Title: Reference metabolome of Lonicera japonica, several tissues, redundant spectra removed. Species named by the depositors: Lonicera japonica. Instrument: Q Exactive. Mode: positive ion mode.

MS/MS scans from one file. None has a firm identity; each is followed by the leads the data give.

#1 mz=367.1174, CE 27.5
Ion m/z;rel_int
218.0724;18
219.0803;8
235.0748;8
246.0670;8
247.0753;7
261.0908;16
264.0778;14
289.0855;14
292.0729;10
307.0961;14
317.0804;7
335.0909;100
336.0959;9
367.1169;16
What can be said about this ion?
C21H19O6+; most likely C21H18O6 as [M+H]+. No structure assigned.

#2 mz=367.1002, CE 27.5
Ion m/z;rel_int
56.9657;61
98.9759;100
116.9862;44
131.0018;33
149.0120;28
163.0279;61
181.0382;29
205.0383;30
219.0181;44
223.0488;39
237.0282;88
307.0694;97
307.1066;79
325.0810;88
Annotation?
Probably not a sample metabolite as such: calcium adduct ion, CaC9H24N2O9Na+. (p = 0.54)

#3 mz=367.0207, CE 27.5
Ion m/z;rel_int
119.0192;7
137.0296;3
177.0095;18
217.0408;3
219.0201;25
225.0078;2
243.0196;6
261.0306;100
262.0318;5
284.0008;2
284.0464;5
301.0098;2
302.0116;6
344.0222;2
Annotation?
Ranked ion formulas (unconfirmed): C9H13N4O8P2+ (68% of fragment height); C12H12N2NaO8S+ (71% of fragment height).

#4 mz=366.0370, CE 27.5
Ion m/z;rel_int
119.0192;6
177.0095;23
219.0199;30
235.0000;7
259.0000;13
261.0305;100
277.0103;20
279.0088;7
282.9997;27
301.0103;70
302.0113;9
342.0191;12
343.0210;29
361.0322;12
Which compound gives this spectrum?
Reads as metal adduct ion. (p = 0.53)

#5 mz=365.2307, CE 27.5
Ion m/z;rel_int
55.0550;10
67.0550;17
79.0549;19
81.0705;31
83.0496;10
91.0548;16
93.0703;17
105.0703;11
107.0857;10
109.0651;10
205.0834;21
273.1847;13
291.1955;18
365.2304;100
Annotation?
By mass alone: 109.0651 C7H9O+, 107.0857 C8H11+, 105.0703 C8H9+, 93.0703 C7H9+, 91.0548 C7H7+, 83.0496 C5H7O+, 81.0705 C6H9+, 79.0549 C6H7+.

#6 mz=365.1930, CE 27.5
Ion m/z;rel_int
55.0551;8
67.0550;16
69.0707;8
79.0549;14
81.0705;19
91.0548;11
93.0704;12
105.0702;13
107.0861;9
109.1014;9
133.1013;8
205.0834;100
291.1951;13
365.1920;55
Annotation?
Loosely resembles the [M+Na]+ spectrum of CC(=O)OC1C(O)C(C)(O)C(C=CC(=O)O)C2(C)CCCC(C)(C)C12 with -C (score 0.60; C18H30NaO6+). By mass alone: 133.1013 C10H13+, 109.1014 C8H13+, 107.0861 C8H11+, 105.0702 C8H9+, 93.0704 C7H9+, 91.0548 C7H7+, 81.0705 C6H9+, 79.0549 C6H7+.

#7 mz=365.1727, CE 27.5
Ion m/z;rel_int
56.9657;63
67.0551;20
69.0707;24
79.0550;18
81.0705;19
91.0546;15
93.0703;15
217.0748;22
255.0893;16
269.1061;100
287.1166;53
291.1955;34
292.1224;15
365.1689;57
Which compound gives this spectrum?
By mass alone: 93.0703 C7H9+, 91.0546 C7H7+, 81.0705 C6H9+.

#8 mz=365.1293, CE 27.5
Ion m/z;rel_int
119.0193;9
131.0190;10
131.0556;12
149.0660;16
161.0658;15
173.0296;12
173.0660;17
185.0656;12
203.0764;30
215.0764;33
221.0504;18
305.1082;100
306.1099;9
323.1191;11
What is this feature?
Mass differences fit C2H2O to 323.1191, C2H4O2 to 305.1082, C6H10O5 to 203.0764, C6H12O6 to 185.0656.

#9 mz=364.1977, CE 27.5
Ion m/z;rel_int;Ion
81.0342;4;
136.0618;100;C5H6N5+
211.1323;2;
346.1880;2;
364.1977;33;C17H26N5O4+ (precursor)
Best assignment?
Tentative composition C17H26N5O4+. (p = 0.66)

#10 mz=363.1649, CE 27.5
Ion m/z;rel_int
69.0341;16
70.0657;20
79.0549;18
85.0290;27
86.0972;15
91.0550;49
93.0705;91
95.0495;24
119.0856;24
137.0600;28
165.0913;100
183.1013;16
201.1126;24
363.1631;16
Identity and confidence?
Mass differences fit C6H10O5 to 201.1126, C6H12O6 to 183.1013. By mass alone: 137.0600 C8H9O2+, 119.0856 C9H11+, 95.0495 C6H7O+, 93.0705 C7H9+, 85.0290 C4H5O2+, 70.0657 C4H8N+, 69.0341 C4H5O+.

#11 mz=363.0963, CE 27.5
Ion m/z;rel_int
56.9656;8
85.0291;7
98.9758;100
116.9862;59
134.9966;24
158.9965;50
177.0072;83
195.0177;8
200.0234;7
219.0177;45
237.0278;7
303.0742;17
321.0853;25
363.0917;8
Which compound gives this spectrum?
Probably not a sample metabolite as such: calcium adduct ion, CaC13H23O9+. (p = 0.58)

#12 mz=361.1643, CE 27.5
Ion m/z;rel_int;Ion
91.0549;24;C7H7+
107.0493;14;C7H7O+
119.0493;14;C8H7O+
133.0284;15;C8H5O2+
137.0597;100;C8H9O2+
149.0595;12;C9H9O2+
151.0754;54;C9H11O2+
161.0593;43;C10H9O2+
163.0753;18;C10H11O2+
189.0911;29;C12H13O2+
207.1012;29;C12H15O3+
227.1063;13;C15H15O2+
255.1011;15;
287.1279;24;C17H19O4+
Identity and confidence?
C20H25O6+; most likely C20H24O6 as [M+H]+. No structure assigned. (p = 0.89).
Structure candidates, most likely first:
Dihydrodehydrodiconiferyl alcohol, COc1cc(C2Oc3c(OC)cc(CCCO)cc3C2CO)ccc1O as [M+H]+ (22%)
COc1cc(C2Oc3c(OC)cc(C(O)C(C)O)cc3C2C)ccc1O as [M+H]+ (5%)
4,7,9,9'-Tetrahydroxy-3,3'-dimethoxy-8-O-4'-neolignan, COc1cc(C(O)C(CO)Oc2ccc(CCCO)cc2OC)ccc1O as [M+H-H2O]+ (3%)
not listed (70%)

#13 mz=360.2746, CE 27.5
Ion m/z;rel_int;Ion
55.0551;39;C4H7+
67.0550;63;C5H7+
69.0705;34;C5H9+
70.0475;37;
71.0499;62;C4H7O+
79.0550;78;C6H7+
93.0705;75;C7H9+
95.0860;33;C7H11+
107.0860;51;C8H11+
109.1018;51;C8H13+
121.1016;56;C9H13+
153.1274;41;C10H17O+
173.1174;100;C9H17O3+
275.2010;53;C18H27O2+
Identity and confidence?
C19H38NO5+; most likely C19H34O5 as [M+NH4]+. No structure assigned. (p = 0.82)

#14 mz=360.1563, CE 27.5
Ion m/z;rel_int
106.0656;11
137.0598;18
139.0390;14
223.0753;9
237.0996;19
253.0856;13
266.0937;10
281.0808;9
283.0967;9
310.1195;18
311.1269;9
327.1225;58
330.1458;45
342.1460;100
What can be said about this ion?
Reads as metal adduct ion. (p = 0.51)

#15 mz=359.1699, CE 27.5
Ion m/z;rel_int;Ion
69.0342;7;C4H5O+
85.0291;23;C4H5O2+
93.0704;7;C7H9+
97.0288;6;C5H5O2+
105.0704;8;C8H9+
107.0860;17;C8H11+
127.0391;15;C6H7O3+
131.0493;5;C9H7O+
133.1012;19;C10H13+
135.1169;18;C10H15+
161.0960;8;C11H13O+
179.1068;31;C11H15O2+
197.0808;10;C10H13O4+
197.1174;100;C11H17O3+
Best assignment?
Tentatively CC1(C)CC(OC2OC(CO)C(O)C(O)C2O)CC2(C)OC(=O)C=C12 or a related isomer (C17H26O8, [M+H]+). Class: Organooxygen compounds. (p = 0.60).
Structure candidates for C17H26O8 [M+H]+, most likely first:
CC1(C)CC(OC2OC(CO)C(O)C(O)C2O)CC2(C)OC(=O)C=C12 (60%)
not listed (40%)

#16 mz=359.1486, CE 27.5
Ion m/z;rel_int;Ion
181.0494;30;C9H9O4+
221.0957;15;C16H13O+
240.0779;22;C15H12O3+•
253.0856;37;C16H13O3+
269.0809;18;C16H13O4+
281.1170;16;C18H17O3+
283.0962;22;C17H15O4+
300.0988;26;
313.1066;96;
313.1432;65;C19H21O4+
327.1225;54;C19H19O5+
331.1536;23;
341.1382;54;C20H21O5+
359.1485;100;C20H23O6+ (precursor)
Best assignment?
C20H23O6+; most likely C20H22O6 as [M+H]+. No structure assigned. Class: 2-arylbenzofuran flavonoids. (p = 1.00).
Structure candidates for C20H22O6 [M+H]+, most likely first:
COc1cc(-c2cc3cc(CCCO)cc(OC)c3o2)cc(OC)c1O (44%)
not listed (56%)

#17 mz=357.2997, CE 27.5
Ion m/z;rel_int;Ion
55.0552;51;C4H7+
67.0551;58;C5H7+
69.0707;82;C5H9+
79.0549;46;C6H7+
81.0706;88;C6H9+
83.0862;60;C6H11+
93.0705;52;C7H9+
95.0860;78;C7H11+
107.0860;45;C8H11+
121.1013;100;C9H13+
135.1170;67;C10H15+
247.2420;71;C18H31+
265.2528;64;C18H33O+
339.2894;52;C21H39O3+
Best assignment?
A weak lead: MG 18:1, C21H40O4, [M+H]+. (p = 0.51)

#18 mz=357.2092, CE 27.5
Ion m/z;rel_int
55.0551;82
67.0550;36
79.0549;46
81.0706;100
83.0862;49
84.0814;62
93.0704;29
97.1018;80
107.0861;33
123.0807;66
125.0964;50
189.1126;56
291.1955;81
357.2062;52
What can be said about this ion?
By mass alone: 125.0964 C8H13O+, 123.0807 C8H11O+, 107.0861 C8H11+, 97.1018 C7H13+, 93.0704 C7H9+, 84.0814 C5H10N+, 83.0862 C6H11+.

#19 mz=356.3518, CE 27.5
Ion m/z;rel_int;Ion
55.0551;10;C4H7+
57.0708;2;C4H9+
58.0658;1;C3H8N+
69.0707;8;C5H9+
70.0659;12;C4H8N+
71.0862;1;C5H11+
81.0704;1;C6H9+
83.0862;4;C6H11+
88.0763;18;C4H10NO+
97.1018;1;C7H13+
102.0918;5;C5H12NO+
106.0866;9;C4H12NO2+
338.3411;7;
356.3521;100;C22H46NO2+ (precursor)
Which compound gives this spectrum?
[M+H]+ of C22H45NO2; probably n-oleyldiethanolamine, CCCCCCCCC=CCCCCCCCCN(CCO)CCO or a near isomer. (p = 0.72).
Structure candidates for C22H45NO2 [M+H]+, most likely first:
n-oleyldiethanolamine, CCCCCCCCC=CCCCCCCCCN(CCO)CCO (72%)
not listed (28%)

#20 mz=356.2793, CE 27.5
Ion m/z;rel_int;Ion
55.0551;8;C4H7+
60.0452;24;C2H6NO+
67.0550;20;C5H7+
69.0707;8;C5H9+
79.0549;7;C6H7+
81.0705;28;C6H9+
93.0703;8;C7H9+
95.0861;22;C7H11+
105.0702;6;C8H9+
109.1015;10;C8H13+
158.1543;5;C9H20NO+
296.2580;8;
314.2684;10;
356.2794;100;C20H38NO4+ (precursor)
What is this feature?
C20H38NO4+; most likely C20H37NO4 as [M+H]+. No structure assigned. (p = 0.78)

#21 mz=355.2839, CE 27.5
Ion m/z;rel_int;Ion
55.0551;38;C4H7+
67.0550;98;C5H7+
69.0706;55;C5H9+
79.0549;47;C6H7+
81.0705;100;C6H9+
83.0863;38;C6H11+
93.0704;44;C7H9+
95.0861;93;C7H11+
109.1016;49;C8H13+
121.1014;41;C9H13+
163.0390;29;
245.2265;54;C18H29+
263.2367;52;C18H31O+
337.2733;40;
Which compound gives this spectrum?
The ion is C21H39O4+. (p = 1.00)

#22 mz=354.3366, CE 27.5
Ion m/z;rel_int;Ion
55.0550;13;C4H7+
57.0709;13;C4H9+
58.0660;17;C3H8N+
60.0451;10;C2H6NO+
67.0549;8;C5H7+
69.0708;16;C5H9+
70.0658;8;C4H8N+
71.0862;9;C5H11+
81.0704;14;C6H9+
83.0861;9;C6H11+
84.0811;6;C5H10N+
95.0861;15;C7H11+
336.3261;14;C22H42NO+
354.3366;100;C22H44NO2+ (precursor)
Annotation?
C22H44NO2+; most likely C22H43NO2 as [M+H]+. No structure assigned. (p = 0.75)

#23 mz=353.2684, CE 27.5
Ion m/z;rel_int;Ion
67.0551;71;C5H7+
79.0549;39;C6H7+
81.0706;86;C6H9+
91.0548;23;C7H7+
93.0704;54;C7H9+
95.0861;61;C7H11+
107.0859;34;C8H11+
109.1016;35;C8H13+
121.1014;31;C9H13+
131.0857;21;C10H11+
135.1169;24;C10H15+
149.1328;21;C11H17+
261.2214;100;C18H29O+
353.2687;23;C21H37O4+ (precursor)
Which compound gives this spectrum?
A weak lead: MG 18:3, C21H36O4, [M+H]+. (p = 0.57)

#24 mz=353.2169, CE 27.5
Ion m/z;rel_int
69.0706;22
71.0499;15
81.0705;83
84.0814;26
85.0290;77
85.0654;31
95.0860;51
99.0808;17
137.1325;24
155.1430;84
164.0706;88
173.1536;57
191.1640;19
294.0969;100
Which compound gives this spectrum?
Mass differences fit C6H10O5 to 191.1640, C6H12O6 to 173.1536. By mass alone: 173.1536 C10H21O2+, 155.1430 C10H19O+, 137.1325 C10H17+, 99.0808 C6H11O+, 95.0860 C7H11+, 85.0654 C5H9O+, 85.0290 C4H5O2+, 84.0814 C5H10N+, 81.0705 C6H9+.

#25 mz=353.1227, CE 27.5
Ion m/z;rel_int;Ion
69.0343;79;C4H5O+
79.0549;41;C6H7+
81.0341;41;C5H5O+
85.0290;42;C4H5O2+
95.0496;77;C6H7O+
103.0546;35;C8H7+
107.0495;71;C7H7O+
127.0391;41;C6H7O3+
151.0390;100;C8H7O3+
165.0548;58;C9H9O3+
177.0544;47;C10H9O3+
191.0702;41;C11H11O3+
209.0806;37;C11H13O4+
353.1260;36;C17H21O8+ (precursor)
Annotation?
Tentative composition C17H21O8+. (p = 0.89).
Structure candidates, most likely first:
Geniposide, COC(=O)C1=COC(OC2OC(CO)C(O)C(O)C2O)C2C(CO)=CCC12 as [M+H-2H2O]+ (7%)
CC(=O)OC1C(O)OC2COC(c3ccccc3)OC2C1OC(C)=O as [M+H]+ (5%)
not listed (88%)

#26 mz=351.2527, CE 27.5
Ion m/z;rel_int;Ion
67.0550;88;C5H7+
71.0863;51;C5H11+
79.0549;74;C6H7+
81.0705;89;C6H9+
91.0548;72;C7H7+
93.0705;87;C7H9+
95.0860;56;C7H11+
105.0702;70;C8H9+
107.0859;56;C8H11+
119.0858;70;C9H11+
147.1169;59;C11H15+
161.1325;49;C12H17+
259.2056;100;C18H27O+
351.2532;78;C21H35O4+ (precursor)
Best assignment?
C21H35O4+; most likely C21H34O4 as [M+H]+. No structure assigned. (p = 0.92)

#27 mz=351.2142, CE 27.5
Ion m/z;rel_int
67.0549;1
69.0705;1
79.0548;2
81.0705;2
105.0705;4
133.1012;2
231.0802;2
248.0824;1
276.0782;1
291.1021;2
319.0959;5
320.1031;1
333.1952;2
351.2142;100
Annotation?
Tentative composition C18H32NaO5+. This spectrum alone may not be enough to confirm it.

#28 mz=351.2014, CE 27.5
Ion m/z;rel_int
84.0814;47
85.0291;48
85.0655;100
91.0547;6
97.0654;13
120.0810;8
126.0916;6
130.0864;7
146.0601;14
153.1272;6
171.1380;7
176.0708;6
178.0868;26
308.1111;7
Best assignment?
By mass alone: 171.1380 C10H19O2+, 153.1272 C10H17O+, 130.0864 C6H12NO2+, 126.0916 C7H12NO+, 120.0810 C8H10N+, 97.0654 C6H9O+, 91.0547 C7H7+, 85.0655 C5H9O+, 85.0291 C4H5O2+, 84.0814 C5H10N+.

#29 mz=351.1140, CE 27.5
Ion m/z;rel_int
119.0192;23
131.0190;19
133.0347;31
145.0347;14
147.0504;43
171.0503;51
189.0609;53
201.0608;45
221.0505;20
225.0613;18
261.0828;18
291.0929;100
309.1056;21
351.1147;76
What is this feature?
Mass differences fit C2H4O2 to 291.0929, C6H10O5 to 189.0609, C6H12O6 to 171.0503.
